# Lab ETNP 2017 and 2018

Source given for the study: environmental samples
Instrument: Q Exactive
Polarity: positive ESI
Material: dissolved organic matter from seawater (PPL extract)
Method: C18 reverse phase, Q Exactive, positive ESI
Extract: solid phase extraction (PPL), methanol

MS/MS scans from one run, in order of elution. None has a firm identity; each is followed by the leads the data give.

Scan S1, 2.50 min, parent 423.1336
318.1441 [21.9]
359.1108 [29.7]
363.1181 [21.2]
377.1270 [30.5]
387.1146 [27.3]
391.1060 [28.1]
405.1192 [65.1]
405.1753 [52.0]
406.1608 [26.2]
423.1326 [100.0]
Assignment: Best ion formula, uncertain: C26H19N2O4+.

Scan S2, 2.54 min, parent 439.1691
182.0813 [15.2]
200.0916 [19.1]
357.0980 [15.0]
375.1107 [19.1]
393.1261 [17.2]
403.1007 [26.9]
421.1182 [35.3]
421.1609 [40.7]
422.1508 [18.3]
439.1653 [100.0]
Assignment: Unknown.

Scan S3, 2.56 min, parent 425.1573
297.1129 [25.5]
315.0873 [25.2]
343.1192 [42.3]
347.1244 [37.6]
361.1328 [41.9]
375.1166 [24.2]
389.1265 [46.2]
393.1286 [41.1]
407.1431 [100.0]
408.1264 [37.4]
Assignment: Best ion formula, uncertain: C22H26NaO7+.

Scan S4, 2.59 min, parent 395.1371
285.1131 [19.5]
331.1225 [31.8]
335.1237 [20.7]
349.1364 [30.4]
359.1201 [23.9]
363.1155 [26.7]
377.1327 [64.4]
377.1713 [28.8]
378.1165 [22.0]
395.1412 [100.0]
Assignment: Probably not a sample metabolite as such: calcium adduct ion, CaC13H29N3O6S+.

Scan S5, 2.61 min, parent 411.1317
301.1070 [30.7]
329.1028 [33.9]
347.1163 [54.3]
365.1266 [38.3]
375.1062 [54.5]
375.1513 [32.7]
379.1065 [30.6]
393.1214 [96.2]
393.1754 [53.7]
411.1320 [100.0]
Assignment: Mass differences fit H2O to 393.1214, CH4O to 379.1065, CH2O2 to 365.1266, CH2O2 + H2O to 347.1163.

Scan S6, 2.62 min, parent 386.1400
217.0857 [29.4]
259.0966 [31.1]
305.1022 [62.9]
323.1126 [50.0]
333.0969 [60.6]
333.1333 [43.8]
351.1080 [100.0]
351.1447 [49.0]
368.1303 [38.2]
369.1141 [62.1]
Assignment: Mass differences fit NH3 to 369.1141, H2O to 368.1303.

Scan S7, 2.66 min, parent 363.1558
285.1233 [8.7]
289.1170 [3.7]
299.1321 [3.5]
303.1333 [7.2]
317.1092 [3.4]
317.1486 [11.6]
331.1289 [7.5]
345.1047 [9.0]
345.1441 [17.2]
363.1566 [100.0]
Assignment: Mass differences fit CH4O to 331.1289. Best ion formula, uncertain: C18H23N2O6+.

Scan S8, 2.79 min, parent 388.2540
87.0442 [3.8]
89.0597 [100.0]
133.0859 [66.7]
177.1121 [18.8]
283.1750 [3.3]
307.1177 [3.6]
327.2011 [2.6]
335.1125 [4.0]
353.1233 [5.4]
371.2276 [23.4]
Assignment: Mass differences fit NH3 to 371.2276. [M+NH4]+ of C16H34O9, probably Octaethylene glycol, OCCOCCOCCOCCOCCOCCOCCOCCO. Likely class: Organooxygen compounds.
Chance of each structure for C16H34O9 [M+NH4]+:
Octaethylene glycol, OCCOCCOCCOCCOCCOCCOCCOCCO 89%
something else 11%

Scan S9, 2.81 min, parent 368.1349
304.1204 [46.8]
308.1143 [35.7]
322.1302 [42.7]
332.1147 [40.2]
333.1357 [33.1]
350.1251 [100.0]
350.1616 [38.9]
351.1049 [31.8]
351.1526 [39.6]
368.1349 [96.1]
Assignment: Mass differences fit H2O to 350.1251, 2 H2O to 332.1147, CH2O2 to 322.1302, C2H4O2 to 308.1143.

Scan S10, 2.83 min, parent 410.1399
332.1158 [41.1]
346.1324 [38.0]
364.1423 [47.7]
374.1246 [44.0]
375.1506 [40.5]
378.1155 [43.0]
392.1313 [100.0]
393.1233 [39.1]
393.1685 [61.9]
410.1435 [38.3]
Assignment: No confident match or formula.

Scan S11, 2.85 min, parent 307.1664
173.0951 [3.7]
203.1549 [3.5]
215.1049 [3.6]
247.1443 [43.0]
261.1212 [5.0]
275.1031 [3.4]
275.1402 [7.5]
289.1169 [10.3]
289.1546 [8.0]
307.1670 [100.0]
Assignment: Mass differences fit CH4O to 275.1402, C2H4O2 to 247.1443. Best ion formula, uncertain: C16H23N2O4+.

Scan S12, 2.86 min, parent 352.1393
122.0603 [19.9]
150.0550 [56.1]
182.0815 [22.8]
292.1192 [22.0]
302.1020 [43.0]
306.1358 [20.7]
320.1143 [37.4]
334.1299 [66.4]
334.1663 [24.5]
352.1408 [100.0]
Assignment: Mass differences fit H2O to 334.1299, CH4O to 320.1143, C2H4O2 to 292.1192. C17H22NO7+; most likely C17H21NO7 as [M+H]+. No structure assigned.

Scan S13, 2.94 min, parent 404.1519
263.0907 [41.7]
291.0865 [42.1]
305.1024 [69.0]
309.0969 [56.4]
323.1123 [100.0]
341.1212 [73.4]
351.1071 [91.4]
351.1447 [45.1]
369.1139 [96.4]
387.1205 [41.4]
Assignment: Reads as metal adduct ion.

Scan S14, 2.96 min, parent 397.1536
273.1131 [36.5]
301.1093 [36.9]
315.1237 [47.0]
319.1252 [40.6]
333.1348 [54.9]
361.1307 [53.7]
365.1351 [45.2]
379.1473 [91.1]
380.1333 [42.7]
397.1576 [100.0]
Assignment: Probably not a sample metabolite as such: calcium adduct ion, CaC15H32NO6Cl+.

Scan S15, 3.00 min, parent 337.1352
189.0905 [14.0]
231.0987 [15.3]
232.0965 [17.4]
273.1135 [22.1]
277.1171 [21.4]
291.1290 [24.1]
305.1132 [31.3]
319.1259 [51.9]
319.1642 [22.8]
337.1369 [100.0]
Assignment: Mass differences fit H2O to 319.1259, CH2O2 to 291.1290.

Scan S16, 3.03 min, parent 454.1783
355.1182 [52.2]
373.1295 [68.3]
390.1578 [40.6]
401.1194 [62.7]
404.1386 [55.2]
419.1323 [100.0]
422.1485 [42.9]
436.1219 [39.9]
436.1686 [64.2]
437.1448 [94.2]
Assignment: Mass differences fit H2O to 436.1686.

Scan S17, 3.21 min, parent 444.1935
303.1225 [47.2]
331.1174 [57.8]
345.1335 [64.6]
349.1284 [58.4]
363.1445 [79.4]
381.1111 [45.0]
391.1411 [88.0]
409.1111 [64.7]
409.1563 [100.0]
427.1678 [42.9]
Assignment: Mass differences fit NH3 to 427.1678, H2O + NH3 to 409.1563.

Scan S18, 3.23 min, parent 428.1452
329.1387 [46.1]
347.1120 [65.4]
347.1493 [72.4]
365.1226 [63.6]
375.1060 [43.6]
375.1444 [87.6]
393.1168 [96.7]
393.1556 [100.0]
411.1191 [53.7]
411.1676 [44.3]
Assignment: Reads as metal adduct ion.

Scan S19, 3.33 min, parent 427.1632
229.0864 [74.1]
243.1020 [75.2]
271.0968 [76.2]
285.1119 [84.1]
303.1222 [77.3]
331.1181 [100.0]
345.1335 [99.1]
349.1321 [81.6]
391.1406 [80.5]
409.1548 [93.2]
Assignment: Probably not a sample metabolite as such: calcium adduct ion, CaC16H34NO7Cl+.

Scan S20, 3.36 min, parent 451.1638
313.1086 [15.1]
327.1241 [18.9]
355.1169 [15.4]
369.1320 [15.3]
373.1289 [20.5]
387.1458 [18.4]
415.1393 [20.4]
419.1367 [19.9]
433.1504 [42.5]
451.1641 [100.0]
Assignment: Reads as metal adduct ion.

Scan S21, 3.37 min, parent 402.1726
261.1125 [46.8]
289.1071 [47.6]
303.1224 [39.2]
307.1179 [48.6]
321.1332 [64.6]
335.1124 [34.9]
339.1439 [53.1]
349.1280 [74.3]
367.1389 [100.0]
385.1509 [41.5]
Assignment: Probably not a sample metabolite as such: calcium adduct ion, CaC13H34N2O7S+.

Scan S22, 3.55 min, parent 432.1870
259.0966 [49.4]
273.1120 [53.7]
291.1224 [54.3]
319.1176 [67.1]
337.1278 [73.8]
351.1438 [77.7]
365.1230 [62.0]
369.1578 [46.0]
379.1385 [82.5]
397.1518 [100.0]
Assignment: C19H30NO10+; most likely C19H26O10 as [M+NH4]+. No structure assigned.

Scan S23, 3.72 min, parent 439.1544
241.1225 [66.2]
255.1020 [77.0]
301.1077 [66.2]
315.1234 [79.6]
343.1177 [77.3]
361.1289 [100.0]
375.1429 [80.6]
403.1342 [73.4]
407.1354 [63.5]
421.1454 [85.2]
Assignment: Reads as metal adduct ion.

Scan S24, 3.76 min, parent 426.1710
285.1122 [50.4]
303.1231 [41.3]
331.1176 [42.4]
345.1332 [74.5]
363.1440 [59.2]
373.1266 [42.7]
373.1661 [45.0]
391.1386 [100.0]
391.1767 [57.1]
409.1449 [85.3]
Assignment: Mass differences fit NH3 to 409.1449.

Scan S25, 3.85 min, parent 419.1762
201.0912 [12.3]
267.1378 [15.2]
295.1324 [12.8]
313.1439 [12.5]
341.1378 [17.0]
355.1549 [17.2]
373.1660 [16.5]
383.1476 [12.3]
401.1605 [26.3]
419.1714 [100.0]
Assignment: Probably not a sample metabolite as such: calcium adduct ion, CaC16H33N3O5S+.

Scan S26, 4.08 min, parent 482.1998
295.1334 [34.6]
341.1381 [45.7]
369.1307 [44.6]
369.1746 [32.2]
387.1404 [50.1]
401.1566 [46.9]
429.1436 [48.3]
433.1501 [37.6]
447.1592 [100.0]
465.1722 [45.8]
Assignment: Mass differences fit NH3 to 465.1722. C23H32NO10+; most likely C23H28O10 as [M+NH4]+. No structure assigned.

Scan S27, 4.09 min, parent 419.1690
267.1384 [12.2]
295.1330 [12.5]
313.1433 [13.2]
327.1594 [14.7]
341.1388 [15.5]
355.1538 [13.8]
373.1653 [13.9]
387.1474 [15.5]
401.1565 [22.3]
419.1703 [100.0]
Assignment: Mass differences fit CH2O2 + H2O to 355.1538. Best ion formula, uncertain: C22H27O8+. May be an in-source fragment.

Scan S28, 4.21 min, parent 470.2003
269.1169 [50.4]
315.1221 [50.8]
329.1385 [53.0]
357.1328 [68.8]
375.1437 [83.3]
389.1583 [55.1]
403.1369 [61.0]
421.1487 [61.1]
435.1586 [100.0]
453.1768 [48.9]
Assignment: C22H32NO10+; most likely C22H28O10 as [M+NH4]+. No structure assigned.

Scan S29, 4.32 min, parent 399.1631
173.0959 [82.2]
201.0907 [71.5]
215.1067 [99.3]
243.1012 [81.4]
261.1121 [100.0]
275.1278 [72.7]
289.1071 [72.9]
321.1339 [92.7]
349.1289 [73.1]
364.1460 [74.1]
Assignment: C19H27O9+; most likely C19H26O9 as [M+H]+. No structure assigned.

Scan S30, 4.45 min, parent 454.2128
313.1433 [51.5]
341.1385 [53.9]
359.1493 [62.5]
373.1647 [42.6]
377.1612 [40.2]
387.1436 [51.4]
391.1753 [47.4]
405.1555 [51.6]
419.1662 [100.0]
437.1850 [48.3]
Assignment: Probably not a sample metabolite as such: calcium adduct ion, CaC18H39N2O6Cl+.
